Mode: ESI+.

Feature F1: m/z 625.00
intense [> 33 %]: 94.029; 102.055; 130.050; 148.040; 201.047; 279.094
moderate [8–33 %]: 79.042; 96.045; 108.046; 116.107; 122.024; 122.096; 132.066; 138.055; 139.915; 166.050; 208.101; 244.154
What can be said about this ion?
Likely inorganic or metal-containing ion. A better scan would help confirm this. Estimated probability 0.78. tR 31 s.

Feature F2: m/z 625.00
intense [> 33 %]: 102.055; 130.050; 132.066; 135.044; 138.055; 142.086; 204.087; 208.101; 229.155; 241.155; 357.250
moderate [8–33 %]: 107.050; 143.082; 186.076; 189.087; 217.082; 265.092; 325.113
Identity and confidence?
Likely inorganic or metal-containing ion. A better scan would help confirm this. Estimated probability 0.78. tR 28 s.

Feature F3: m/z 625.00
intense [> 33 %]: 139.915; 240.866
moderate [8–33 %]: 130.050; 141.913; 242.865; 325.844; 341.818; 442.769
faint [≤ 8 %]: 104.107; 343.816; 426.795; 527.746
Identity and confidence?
Likely inorganic or metal-containing ion. Estimated probability 0.80. tR 26 s.

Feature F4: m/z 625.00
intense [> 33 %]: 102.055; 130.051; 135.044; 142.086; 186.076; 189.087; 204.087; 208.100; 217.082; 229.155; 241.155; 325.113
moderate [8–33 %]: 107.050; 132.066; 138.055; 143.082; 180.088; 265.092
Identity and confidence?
Likely inorganic or metal-containing ion. A better scan would help confirm this. Estimated probability 0.78. tR 28 s.

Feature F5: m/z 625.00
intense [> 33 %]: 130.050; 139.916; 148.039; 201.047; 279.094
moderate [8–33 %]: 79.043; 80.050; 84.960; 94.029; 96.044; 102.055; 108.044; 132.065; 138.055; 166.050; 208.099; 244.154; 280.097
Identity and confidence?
Likely inorganic or metal-containing ion. A better scan would help confirm this. Estimated probability 0.78. tR 32 s.

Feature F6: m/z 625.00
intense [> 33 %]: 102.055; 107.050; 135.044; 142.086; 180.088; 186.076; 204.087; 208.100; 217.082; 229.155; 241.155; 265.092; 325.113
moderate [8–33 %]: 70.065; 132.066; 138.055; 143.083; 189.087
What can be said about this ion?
Likely inorganic or metal-containing ion. A better scan would help confirm this. Estimated probability 0.78. tR 29 s.

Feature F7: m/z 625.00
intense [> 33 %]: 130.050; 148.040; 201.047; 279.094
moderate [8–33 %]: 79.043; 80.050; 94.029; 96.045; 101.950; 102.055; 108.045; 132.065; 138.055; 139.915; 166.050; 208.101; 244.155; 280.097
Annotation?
Likely inorganic or metal-containing ion. A better scan would help confirm this. Estimated probability 0.78. tR 32 s.

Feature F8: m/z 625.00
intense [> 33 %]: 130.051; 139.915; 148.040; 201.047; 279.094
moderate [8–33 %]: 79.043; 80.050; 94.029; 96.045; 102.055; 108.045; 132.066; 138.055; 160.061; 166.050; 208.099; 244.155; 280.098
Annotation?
Likely inorganic or metal-containing ion. A better scan would help confirm this. Estimated probability 0.78. tR 32 s.

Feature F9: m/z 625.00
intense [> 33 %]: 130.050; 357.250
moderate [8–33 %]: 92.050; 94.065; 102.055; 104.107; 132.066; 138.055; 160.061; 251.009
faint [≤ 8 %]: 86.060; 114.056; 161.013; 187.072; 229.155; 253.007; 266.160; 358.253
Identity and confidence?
Likely inorganic or metal-containing ion. A better scan would help confirm this. Estimated probability 0.78. tR 27 s.

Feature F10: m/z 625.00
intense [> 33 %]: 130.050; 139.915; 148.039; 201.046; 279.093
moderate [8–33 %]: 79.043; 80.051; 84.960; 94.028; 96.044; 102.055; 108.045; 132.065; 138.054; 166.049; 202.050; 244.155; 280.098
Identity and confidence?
Likely inorganic or metal-containing ion. A better scan would help confirm this. Estimated probability 0.78. tR 32 s.

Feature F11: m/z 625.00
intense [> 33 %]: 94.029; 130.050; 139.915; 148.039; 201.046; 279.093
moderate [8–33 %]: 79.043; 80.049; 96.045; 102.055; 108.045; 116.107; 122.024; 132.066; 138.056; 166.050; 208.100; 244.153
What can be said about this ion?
Likely inorganic or metal-containing ion. A better scan would help confirm this. Estimated probability 0.78. tR 31 s.

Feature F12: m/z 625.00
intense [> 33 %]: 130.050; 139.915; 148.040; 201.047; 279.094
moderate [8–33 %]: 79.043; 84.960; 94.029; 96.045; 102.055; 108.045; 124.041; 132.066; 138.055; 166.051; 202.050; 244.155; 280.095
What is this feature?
Likely inorganic or metal-containing ion. A better scan would help confirm this. Estimated probability 0.78. tR 33 s.

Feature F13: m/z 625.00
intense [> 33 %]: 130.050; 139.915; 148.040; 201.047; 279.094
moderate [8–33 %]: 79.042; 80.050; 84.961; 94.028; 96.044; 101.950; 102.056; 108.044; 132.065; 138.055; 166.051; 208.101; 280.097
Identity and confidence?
Likely inorganic or metal-containing ion. A better scan would help confirm this. Estimated probability 0.78. tR 33 s.

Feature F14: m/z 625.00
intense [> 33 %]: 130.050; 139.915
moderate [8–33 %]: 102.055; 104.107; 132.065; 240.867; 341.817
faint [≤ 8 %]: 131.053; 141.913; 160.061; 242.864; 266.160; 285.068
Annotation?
Likely inorganic or metal-containing ion. A better scan would help confirm this. Estimated probability 0.78. tR 27 s.

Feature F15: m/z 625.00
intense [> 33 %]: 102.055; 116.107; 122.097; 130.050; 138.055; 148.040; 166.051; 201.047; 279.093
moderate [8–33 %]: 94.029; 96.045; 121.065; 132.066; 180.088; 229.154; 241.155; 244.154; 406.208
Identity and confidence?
Likely inorganic or metal-containing ion. A better scan would help confirm this. Estimated probability 0.78. tR 30 s.

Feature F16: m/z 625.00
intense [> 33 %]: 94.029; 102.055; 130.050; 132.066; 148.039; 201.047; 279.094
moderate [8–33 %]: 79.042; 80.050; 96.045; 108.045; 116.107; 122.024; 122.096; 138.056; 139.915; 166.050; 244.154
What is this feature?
Likely inorganic or metal-containing ion. A better scan would help confirm this. Estimated probability 0.78. tR 31 s.

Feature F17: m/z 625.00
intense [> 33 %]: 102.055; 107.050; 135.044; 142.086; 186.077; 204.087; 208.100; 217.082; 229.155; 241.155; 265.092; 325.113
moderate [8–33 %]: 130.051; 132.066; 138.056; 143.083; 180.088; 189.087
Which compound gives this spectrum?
Likely inorganic or metal-containing ion. A better scan would help confirm this. Estimated probability 0.78. tR 28 s.

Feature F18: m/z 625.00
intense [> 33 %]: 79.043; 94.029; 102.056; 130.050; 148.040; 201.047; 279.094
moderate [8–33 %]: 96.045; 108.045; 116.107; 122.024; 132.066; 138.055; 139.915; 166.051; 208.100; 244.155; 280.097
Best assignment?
Likely inorganic or metal-containing ion. A better scan would help confirm this. Estimated probability 0.78. tR 31 s.

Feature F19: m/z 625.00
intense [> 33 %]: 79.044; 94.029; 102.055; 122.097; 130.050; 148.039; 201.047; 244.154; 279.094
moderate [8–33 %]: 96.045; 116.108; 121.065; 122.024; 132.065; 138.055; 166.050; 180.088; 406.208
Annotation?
Likely inorganic or metal-containing ion. A better scan would help confirm this. Estimated probability 0.78. tR 30 s.

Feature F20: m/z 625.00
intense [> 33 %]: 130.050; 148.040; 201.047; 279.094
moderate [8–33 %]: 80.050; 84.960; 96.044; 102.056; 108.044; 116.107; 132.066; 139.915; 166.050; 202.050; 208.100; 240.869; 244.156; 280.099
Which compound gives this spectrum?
Likely inorganic or metal-containing ion. A better scan would help confirm this. Estimated probability 0.78. tR 33 s.

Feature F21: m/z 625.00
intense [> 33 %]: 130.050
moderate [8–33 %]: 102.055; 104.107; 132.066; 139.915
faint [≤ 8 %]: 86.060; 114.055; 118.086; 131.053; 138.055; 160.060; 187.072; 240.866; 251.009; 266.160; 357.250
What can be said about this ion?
Likely inorganic or metal-containing ion. A better scan would help confirm this. Estimated probability 0.78. tR 27 s.

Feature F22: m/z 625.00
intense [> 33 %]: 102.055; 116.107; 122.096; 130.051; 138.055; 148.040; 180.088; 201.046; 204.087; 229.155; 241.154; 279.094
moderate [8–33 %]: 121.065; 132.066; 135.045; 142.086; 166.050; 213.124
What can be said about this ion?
Likely inorganic or metal-containing ion. A better scan would help confirm this. Estimated probability 0.78. tR 30 s.

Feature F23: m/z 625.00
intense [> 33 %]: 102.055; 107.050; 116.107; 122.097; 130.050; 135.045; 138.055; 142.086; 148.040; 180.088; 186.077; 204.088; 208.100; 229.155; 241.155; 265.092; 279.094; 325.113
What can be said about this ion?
Likely inorganic or metal-containing ion. A better scan would help confirm this. Estimated probability 0.78. tR 29 s.

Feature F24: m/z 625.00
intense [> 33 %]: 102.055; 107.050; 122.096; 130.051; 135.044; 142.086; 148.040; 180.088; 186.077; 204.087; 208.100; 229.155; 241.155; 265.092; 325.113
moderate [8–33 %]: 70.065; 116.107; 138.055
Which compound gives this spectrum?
Likely inorganic or metal-containing ion. A better scan would help confirm this. Estimated probability 0.78. tR 29 s.

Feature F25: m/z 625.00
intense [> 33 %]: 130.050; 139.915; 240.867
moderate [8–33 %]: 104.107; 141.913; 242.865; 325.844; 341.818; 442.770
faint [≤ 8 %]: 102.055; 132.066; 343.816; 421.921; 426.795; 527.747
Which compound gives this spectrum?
Likely inorganic or metal-containing ion. Estimated probability 0.80. tR 27 s.

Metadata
Source given for the study: cover crops
Material: root exudate
Method: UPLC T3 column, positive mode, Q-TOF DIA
Setting: hydroponic
Data set: CoverCrop RootExudates LCMS/MS DIA
Accession: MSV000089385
